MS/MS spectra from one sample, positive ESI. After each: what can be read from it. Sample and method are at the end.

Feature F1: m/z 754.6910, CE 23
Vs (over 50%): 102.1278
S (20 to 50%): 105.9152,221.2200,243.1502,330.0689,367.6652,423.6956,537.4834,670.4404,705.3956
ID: Ion formula probably C46H92NO6+. Much of the strong signal is not assigned to this ion. Retention 11.6 min.

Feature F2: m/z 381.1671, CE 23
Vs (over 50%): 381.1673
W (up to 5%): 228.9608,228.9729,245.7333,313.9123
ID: Ion formula probably C21H26NaO5+. This scan alone may not settle the call. Retention 11.6 min.

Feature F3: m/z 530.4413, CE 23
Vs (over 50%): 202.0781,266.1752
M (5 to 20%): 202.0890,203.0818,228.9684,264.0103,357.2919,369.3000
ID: Ion formula probably C30H60NO6+. Retention 11.5 min.

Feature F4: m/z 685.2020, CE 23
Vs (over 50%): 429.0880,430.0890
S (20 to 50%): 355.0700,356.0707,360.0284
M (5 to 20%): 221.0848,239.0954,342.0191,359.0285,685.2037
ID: Reads as siloxane background ion. Confidence 0.95. Retention 11.5 min.

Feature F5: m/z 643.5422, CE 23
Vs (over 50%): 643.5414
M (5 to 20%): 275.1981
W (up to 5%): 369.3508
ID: Likely the lipid CE 16:2 (C43H72O2, [M+Na]+). Confidence 0.79. Retention 11.6 min.
Annotated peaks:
275.1981 C16H28NaO2+
369.3508 C27H45+
643.5414 C43H72NaO2+ (precursor)

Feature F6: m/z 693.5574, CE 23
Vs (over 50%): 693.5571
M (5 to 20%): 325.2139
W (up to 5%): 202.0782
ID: Likely the lipid CE 20:5 (C47H74O2, [M+Na]+). This scan alone may not settle the call. Confidence 0.74. Retention 11.5 min.
Annotated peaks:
202.0782 C16H10+•
325.2139 C20H30NaO2+
693.5571 C47H74NaO2+ (precursor)

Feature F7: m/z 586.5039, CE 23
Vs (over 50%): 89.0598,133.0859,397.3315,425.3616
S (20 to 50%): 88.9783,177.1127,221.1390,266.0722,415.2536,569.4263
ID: Ion formula probably C34H68NO6+. Retention 11.6 min.
Annotated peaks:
397.3315 C24H45O4+
425.3616 C26H49O4+

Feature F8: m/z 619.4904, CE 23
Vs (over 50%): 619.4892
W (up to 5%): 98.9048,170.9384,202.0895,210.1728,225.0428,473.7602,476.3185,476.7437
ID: Ion formula C36H68NaO6+; adduct and structure open. This ion alone may not settle the call. Retention 11.6 min.

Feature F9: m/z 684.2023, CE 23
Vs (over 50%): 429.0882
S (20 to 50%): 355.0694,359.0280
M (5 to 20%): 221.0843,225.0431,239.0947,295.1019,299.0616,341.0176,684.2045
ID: Reads as siloxane background ion. Confidence 0.95. Retention 11.6 min.

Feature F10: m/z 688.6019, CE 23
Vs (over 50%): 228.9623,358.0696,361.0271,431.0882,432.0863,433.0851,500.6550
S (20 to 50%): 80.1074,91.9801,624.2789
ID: Ion formula probably C47H78NO2+. This ion alone may not settle the call. Much of the strong signal is not assigned to this ion. Retention 11.5 min.

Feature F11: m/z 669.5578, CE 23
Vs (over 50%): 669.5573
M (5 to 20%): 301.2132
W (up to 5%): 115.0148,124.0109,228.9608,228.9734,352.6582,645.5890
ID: Ion formula C45H74NaO2+; adduct and structure open. This scan alone may not settle the call. Retention 11.6 min.

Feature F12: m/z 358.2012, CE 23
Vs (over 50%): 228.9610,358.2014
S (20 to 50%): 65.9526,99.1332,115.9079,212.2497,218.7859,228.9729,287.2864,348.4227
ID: Ion formula C21H28NO4+; adduct and structure open. This scan alone may not settle the call. Retention 11.6 min.

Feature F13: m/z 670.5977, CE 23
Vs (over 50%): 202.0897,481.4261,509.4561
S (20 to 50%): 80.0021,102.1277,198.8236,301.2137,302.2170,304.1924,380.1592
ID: Ion formula probably C40H80NO6+. Retention 11.7 min.

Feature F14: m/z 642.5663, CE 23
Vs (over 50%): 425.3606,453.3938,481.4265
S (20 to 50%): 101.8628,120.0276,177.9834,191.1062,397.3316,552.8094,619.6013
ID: C38H76NO6+; most likely C38H72O6 as [M+NH4]+. No structure assigned. Retention 11.5 min.

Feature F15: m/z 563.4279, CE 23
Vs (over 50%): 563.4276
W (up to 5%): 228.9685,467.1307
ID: Ion formula probably C32H60NaO6+. This ion alone may not settle the call. Retention 11.6 min.

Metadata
Source: Homo sapiens
Acquired on: Thermo Orbitrap Exploris 240
Material: cultured fibroblast cells
Strain: HFF-hTERT fibroblasts
Time: 72 hours post infection
Treatment: HCMV infection (TB40/E-GFP)
This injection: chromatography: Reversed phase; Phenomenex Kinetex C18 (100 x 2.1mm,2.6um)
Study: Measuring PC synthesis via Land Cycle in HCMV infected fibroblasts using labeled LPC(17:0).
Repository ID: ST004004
